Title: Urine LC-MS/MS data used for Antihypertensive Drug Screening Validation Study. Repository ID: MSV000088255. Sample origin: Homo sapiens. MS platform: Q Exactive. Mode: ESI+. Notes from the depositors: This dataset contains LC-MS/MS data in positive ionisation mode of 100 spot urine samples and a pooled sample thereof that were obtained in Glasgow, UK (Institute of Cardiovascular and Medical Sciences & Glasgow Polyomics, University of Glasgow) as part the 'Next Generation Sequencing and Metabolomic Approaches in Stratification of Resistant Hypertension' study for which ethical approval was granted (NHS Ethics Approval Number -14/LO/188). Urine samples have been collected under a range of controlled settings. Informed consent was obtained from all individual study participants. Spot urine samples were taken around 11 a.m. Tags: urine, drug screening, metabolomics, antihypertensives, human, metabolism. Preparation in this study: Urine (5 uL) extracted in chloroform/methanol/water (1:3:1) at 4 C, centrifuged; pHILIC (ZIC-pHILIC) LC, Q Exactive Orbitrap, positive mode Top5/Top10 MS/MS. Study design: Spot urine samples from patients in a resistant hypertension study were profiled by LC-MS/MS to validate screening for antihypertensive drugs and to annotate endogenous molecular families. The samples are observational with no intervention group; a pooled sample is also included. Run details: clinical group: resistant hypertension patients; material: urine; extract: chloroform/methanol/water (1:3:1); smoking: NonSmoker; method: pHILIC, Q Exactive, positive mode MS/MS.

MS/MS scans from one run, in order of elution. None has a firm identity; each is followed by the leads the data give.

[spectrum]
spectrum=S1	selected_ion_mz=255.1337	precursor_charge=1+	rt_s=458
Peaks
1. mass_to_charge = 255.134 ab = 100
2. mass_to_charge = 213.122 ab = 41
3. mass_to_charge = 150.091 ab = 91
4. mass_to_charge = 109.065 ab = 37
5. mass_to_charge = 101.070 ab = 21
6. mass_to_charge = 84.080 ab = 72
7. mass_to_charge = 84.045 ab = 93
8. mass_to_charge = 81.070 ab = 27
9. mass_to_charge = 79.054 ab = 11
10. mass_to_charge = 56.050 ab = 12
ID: By mass alone: 150.091 C9H12NO+, 109.065 C7H9O+, 84.080 C5H10N+, 84.045 C4H6NO+, 81.070 C6H9+, 79.054 C6H7+, 56.050 C3H6N+. Possible markers: 84.080 (lysine or pipecolate immonium), 84.045 (glutamate or glutamine fragment). Formula: undetermined. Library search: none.

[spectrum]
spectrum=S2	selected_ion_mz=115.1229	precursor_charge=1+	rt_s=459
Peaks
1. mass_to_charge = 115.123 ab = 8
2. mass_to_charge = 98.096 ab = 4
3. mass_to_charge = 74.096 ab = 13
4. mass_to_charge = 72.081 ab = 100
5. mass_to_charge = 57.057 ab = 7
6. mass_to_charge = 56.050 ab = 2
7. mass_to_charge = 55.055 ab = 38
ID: By mass alone: 74.096 C4H12N+, 72.081 C4H10N+. Formula: undetermined. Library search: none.

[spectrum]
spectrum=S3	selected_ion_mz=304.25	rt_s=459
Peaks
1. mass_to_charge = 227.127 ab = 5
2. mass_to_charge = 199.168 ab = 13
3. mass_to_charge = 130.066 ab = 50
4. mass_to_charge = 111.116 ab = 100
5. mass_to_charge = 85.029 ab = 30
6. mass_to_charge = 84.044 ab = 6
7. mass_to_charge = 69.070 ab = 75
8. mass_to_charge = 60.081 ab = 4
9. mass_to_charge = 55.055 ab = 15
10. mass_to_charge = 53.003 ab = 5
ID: By mass alone: 111.116 C8H15+, 85.029 C4H5O2+, 84.044 C4H6NO+, 69.070 C5H9+, 55.055 C4H7+. Possible markers: 85.029 (the acylcarnitine marker). Formula: undetermined. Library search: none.

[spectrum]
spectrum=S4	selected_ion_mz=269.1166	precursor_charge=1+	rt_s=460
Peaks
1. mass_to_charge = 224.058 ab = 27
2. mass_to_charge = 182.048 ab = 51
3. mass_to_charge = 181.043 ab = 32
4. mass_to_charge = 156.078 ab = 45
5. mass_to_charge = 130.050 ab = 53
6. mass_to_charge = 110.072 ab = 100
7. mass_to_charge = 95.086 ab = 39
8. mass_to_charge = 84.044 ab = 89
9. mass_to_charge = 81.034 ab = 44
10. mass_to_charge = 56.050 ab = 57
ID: By mass alone: 110.072 C5H8N3+, 95.086 C7H11+, 84.044 C4H6NO+, 81.034 C5H5O+, 56.050 C3H6N+. Possible markers: 110.072 (histidine immonium), 84.044 (glutamate or glutamine fragment). Formula: undetermined. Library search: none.

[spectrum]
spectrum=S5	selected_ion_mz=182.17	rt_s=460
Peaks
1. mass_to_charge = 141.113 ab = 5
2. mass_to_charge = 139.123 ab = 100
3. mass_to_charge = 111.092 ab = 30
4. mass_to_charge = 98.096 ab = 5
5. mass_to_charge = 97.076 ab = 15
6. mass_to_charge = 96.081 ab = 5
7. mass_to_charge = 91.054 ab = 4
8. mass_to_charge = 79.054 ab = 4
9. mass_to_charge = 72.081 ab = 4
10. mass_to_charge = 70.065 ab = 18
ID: Formula: undetermined. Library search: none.

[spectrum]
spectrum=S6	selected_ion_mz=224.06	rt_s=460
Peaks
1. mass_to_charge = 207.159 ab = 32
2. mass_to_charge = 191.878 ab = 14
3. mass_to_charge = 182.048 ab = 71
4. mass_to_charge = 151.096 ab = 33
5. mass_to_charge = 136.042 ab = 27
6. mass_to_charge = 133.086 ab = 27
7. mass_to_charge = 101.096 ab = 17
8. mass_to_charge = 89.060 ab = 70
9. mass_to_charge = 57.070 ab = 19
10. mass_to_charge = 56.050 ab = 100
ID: By mass alone: 133.086 C6H13O3+, 101.096 C6H13O+, 89.060 C4H9O2+, 57.070 C4H9+, 56.050 C3H6N+. Possible markers: 133.086 (polyethylene glycol unit), 89.060 (polyethylene glycol unit). Formula: undetermined. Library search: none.

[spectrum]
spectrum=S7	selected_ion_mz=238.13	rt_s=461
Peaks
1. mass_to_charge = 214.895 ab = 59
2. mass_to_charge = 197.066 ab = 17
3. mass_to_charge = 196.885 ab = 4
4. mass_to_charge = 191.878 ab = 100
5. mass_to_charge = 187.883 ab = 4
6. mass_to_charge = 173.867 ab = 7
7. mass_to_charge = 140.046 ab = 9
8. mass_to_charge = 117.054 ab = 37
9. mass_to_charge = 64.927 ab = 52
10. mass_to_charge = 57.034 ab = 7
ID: By mass alone: 117.054 C5H9O3+, 57.034 C3H5O+. Formula: undetermined. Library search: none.

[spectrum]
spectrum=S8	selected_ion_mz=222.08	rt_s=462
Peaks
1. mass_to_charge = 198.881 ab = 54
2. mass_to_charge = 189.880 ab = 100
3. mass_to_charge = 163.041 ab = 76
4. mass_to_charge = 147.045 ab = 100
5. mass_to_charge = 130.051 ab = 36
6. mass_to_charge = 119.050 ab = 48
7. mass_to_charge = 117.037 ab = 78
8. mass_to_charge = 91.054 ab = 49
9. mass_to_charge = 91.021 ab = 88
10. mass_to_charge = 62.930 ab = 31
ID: By mass alone: 91.054 C7H7+. Possible markers: 91.054 (benzyl or tropylium). Formula: undetermined. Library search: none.

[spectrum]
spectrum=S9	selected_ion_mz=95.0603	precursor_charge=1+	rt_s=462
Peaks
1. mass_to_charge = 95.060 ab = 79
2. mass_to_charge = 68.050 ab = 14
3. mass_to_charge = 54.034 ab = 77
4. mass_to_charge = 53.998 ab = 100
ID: By mass alone: 68.050 C4H6N+. Formula: undetermined. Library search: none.

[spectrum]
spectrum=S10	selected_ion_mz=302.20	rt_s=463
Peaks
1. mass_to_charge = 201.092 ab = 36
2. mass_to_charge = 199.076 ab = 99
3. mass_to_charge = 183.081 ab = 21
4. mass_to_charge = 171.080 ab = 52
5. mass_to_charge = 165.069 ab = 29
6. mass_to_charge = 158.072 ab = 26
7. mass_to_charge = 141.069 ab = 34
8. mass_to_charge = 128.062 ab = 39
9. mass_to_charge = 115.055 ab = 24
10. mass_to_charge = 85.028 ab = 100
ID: Reads as calcium adduct ion (CaC14H32NO3+).

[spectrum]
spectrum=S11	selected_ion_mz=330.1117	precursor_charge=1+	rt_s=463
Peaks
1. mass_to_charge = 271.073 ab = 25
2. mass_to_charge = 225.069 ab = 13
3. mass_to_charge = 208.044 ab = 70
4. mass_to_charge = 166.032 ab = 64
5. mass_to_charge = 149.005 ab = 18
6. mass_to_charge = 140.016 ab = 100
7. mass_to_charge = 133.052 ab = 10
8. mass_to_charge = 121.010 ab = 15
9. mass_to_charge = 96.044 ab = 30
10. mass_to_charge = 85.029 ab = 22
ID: By mass alone: 96.044 C5H6NO+, 85.029 C4H5O2+. Formula: undetermined. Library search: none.

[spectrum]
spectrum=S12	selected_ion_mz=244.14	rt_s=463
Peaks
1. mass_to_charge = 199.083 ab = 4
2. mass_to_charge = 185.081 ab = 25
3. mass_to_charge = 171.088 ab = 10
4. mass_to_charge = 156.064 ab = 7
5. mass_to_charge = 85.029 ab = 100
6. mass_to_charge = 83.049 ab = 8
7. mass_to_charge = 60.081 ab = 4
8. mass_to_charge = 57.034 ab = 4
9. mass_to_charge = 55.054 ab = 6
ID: By mass alone: 171.088 C6H11N4O2+. Formula: undetermined. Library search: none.

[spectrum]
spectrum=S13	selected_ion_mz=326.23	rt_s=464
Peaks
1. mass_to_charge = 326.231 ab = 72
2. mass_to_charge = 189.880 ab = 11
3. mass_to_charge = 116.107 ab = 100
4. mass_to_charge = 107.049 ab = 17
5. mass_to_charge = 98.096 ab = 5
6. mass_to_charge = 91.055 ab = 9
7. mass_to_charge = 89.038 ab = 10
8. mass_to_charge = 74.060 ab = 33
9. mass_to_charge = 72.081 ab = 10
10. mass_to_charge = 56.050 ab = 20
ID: By mass alone: 116.107 C6H14NO+, 107.049 C7H7O+, 98.096 C6H12N+, 91.055 C7H7+, 74.060 C3H8NO+, 72.081 C4H10N+, 56.050 C3H6N+. Formula: undetermined. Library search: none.

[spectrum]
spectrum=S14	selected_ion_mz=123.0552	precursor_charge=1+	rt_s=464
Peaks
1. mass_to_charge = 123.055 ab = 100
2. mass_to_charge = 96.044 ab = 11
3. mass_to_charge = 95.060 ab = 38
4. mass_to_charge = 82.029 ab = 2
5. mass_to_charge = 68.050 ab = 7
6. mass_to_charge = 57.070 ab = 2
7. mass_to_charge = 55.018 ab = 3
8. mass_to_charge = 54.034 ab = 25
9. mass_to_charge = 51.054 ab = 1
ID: By mass alone: 96.044 C5H6NO+, 95.060 C5H7N2+, 82.029 C4H4NO+, 68.050 C4H6N+, 55.018 C3H3O+. Formula: undetermined. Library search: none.

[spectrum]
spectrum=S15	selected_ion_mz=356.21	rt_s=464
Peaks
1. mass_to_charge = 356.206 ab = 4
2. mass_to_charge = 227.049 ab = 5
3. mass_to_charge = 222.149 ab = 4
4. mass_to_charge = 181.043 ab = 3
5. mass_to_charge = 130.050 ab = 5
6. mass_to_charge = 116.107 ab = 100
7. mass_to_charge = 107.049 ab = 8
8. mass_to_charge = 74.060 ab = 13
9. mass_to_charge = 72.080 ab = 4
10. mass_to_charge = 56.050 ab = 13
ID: By mass alone: 116.107 C6H14NO+, 107.049 C7H7O+, 74.060 C3H8NO+, 56.050 C3H6N+. Formula: undetermined. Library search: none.

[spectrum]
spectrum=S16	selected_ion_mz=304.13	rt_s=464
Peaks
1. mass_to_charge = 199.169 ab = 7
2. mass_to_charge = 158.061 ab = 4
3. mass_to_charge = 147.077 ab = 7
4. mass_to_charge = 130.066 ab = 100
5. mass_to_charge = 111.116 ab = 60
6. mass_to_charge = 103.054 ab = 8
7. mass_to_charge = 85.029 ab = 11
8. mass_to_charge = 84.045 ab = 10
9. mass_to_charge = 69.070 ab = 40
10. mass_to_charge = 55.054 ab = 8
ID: By mass alone: 111.116 C8H15+, 85.029 C4H5O2+, 84.045 C4H6NO+, 69.070 C5H9+, 55.054 C4H7+. Formula: undetermined. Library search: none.

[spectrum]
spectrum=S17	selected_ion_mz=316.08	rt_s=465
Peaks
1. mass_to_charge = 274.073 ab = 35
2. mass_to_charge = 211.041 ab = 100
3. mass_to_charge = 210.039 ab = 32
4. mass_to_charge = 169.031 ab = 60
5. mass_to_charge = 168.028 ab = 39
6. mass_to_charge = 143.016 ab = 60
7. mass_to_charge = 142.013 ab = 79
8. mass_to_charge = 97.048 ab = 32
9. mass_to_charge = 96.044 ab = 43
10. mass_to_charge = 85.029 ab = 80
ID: By mass alone: 96.044 C5H6NO+, 85.029 C4H5O2+. Formula: undetermined. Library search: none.

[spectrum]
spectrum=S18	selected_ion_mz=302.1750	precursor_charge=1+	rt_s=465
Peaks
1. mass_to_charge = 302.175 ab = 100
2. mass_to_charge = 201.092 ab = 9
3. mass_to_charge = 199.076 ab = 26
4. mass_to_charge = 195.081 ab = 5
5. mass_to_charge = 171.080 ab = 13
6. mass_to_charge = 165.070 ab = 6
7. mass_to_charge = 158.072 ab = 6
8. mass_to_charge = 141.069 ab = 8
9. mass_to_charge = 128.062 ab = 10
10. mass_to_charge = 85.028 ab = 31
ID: By mass alone: 85.028 C4H5O2+. Formula: undetermined. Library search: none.

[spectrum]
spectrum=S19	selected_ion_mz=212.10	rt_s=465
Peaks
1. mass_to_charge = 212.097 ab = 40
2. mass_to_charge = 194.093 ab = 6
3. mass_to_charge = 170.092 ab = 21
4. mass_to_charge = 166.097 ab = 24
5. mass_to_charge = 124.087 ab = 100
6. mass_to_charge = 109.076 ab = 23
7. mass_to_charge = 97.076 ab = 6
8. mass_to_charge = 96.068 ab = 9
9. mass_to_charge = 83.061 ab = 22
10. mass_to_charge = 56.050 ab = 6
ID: By mass alone: 170.092 C7H12N3O2+, 97.076 C5H9N2+, 83.061 C4H7N2+, 56.050 C3H6N+. Formula: undetermined. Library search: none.

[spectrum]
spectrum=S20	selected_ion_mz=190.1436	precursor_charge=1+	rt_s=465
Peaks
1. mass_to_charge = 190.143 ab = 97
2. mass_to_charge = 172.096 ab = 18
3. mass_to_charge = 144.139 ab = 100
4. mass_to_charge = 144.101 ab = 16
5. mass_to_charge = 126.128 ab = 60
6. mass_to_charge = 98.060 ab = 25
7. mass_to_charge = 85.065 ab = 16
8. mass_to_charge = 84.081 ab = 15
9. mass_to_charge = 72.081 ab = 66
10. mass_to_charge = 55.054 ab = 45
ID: By mass alone: 126.128 C8H16N+, 85.065 C5H9O+, 84.081 C5H10N+, 72.081 C4H10N+, 55.054 C4H7+. Possible markers: 84.081 (lysine or pipecolate immonium). Formula: undetermined. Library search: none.

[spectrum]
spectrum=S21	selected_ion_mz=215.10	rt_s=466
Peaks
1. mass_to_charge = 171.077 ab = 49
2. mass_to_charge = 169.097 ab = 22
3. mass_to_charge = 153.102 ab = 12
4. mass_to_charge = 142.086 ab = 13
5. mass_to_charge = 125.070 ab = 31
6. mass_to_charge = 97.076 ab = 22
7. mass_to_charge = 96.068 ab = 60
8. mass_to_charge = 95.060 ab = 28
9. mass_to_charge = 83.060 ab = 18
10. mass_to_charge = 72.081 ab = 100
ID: By mass alone: 72.081 C4H10N+. Formula: undetermined. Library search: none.

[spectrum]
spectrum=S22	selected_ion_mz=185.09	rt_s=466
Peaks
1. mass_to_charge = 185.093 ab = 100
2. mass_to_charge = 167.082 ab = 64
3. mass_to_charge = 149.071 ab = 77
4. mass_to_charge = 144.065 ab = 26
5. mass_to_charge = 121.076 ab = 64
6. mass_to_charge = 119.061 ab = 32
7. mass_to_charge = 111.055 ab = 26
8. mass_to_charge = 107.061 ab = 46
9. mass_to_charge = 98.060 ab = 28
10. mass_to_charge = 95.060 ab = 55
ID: By mass alone: 144.065 C6H10NO3+, 111.055 C5H7N2O+, 95.060 C5H7N2+. Formula: undetermined. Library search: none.

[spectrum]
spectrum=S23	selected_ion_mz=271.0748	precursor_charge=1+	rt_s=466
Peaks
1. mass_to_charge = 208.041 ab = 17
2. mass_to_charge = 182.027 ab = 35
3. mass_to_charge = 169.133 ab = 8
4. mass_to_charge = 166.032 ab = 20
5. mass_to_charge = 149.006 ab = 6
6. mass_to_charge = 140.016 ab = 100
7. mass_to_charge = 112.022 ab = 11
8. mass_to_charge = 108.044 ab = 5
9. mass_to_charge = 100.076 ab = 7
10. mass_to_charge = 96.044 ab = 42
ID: By mass alone: 108.044 C6H6NO+, 100.076 C5H10NO+, 96.044 C5H6NO+. Formula: undetermined. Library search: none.

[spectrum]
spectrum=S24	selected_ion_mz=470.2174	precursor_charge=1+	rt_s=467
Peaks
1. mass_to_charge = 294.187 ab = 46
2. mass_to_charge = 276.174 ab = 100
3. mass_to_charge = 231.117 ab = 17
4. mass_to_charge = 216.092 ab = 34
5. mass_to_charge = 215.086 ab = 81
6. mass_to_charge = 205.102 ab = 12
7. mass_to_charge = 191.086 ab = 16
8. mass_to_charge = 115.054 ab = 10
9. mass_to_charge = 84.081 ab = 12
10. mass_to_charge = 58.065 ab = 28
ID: By mass alone: 115.054 C9H7+, 84.081 C5H10N+, 58.065 C3H8N+. Formula: undetermined. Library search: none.

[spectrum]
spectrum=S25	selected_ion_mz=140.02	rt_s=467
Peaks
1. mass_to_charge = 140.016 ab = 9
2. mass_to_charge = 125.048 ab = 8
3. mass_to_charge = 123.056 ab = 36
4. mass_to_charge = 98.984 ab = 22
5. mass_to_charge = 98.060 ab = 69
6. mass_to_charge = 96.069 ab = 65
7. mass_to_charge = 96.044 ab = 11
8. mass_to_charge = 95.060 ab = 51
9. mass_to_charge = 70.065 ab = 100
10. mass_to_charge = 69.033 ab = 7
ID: Formula: undetermined. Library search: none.

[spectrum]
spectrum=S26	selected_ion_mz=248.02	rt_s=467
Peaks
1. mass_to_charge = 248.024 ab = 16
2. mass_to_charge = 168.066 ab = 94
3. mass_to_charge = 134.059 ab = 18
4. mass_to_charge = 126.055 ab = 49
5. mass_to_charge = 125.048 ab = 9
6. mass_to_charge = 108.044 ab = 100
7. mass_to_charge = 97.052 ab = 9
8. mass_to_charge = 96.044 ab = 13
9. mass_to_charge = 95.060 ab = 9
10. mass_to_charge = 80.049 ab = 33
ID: By mass alone: 108.044 C6H6NO+. Formula: undetermined. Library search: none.

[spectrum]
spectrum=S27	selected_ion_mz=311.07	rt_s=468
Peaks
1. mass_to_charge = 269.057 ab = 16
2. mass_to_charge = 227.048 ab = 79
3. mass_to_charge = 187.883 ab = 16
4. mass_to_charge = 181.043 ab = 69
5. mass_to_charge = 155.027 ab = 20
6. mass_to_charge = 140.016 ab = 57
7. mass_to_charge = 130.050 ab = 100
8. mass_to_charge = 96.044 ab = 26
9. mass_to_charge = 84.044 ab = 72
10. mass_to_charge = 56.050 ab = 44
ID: By mass alone: 130.050 C5H8NO3+, 96.044 C5H6NO+, 84.044 C4H6NO+, 56.050 C3H6N+. Possible markers: 84.044 (glutamate or glutamine fragment). Formula: undetermined. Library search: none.

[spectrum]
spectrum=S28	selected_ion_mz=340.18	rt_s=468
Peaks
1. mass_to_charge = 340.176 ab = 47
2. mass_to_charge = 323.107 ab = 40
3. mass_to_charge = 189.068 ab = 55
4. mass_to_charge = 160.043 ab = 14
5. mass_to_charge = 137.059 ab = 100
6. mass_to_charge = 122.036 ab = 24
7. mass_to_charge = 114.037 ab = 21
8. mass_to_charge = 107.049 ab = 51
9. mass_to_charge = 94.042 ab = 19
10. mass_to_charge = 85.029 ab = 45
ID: By mass alone: 107.049 C7H7O+, 85.029 C4H5O2+. Formula: undetermined. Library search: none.

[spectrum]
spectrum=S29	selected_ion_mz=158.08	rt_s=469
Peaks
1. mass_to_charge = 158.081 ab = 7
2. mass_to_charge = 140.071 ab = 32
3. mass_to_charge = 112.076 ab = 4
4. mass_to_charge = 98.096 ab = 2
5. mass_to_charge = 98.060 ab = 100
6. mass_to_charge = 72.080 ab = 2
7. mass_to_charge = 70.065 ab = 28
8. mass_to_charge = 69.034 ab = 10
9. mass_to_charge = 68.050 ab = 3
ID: By mass alone: 98.060 C5H8NO+, 70.065 C4H8N+, 69.034 C4H5O+. Possible markers: 70.065 (proline immonium). Formula: undetermined. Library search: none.

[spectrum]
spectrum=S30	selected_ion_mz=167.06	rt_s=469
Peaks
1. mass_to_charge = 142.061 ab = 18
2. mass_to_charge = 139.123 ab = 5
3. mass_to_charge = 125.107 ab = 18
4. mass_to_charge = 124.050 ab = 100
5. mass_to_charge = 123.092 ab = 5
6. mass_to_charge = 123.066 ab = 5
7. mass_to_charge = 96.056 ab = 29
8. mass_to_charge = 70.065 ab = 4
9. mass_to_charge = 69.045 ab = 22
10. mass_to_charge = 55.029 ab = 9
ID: Formula: undetermined. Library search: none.

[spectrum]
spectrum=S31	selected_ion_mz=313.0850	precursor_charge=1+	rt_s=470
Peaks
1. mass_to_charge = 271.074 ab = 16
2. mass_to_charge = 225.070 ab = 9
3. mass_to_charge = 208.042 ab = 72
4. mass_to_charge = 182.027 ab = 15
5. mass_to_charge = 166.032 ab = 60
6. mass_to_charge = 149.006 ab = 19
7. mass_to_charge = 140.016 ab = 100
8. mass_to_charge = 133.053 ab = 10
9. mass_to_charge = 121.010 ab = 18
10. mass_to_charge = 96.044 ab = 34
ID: By mass alone: 96.044 C5H6NO+. Formula: undetermined. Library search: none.

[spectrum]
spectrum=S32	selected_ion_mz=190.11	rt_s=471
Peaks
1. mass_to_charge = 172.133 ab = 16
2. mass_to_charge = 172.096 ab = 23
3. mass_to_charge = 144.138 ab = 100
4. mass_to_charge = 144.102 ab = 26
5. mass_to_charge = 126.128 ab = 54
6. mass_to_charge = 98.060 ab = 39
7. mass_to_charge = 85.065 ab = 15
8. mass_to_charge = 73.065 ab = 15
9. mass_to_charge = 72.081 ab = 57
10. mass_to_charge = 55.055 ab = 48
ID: By mass alone: 126.128 C8H16N+, 72.081 C4H10N+, 55.055 C4H7+. Formula: undetermined. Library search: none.

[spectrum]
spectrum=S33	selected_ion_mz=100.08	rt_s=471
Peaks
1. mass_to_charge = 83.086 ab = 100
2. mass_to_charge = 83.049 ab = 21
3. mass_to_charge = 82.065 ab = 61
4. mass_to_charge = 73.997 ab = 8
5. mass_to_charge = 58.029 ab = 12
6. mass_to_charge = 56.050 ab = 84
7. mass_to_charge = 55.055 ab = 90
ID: Formula: undetermined. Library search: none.

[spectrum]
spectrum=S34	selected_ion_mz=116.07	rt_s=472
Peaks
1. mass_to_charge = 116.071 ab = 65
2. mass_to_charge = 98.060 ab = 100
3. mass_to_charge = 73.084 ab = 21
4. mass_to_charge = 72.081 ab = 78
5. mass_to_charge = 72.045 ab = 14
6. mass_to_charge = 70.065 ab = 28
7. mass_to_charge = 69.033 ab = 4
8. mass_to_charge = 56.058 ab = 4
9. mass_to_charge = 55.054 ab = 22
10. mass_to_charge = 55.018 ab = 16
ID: By mass alone: 98.060 C5H8NO+, 72.081 C4H10N+, 72.045 C3H6NO+, 70.065 C4H8N+, 55.054 C4H7+, 55.018 C3H3O+. Possible markers: 70.065 (proline immonium). Formula: undetermined. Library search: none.
